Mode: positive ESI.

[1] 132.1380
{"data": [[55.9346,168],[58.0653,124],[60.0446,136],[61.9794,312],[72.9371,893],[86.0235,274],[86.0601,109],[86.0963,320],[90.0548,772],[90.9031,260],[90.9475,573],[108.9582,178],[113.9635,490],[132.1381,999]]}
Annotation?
Likely formula C7H17NO ([M+H]+, ion C7H18NO+). Elutes at 2.4 min.

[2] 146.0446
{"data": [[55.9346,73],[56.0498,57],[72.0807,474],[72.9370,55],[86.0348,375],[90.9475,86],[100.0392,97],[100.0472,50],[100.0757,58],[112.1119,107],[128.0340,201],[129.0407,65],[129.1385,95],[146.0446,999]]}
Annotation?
Best ion formula, uncertain: C5H8NO4+. Elutes at 2.4 min.

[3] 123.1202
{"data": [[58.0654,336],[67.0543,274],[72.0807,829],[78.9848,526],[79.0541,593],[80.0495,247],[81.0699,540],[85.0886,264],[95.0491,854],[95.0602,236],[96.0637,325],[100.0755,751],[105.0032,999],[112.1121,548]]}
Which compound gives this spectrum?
Unknown. Elutes at 2.4 min.

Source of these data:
Species: Homo sapiens
Run details: method: LC-MS/MS positive, data-dependent MS2 setting IE2; material: cord serum
Project: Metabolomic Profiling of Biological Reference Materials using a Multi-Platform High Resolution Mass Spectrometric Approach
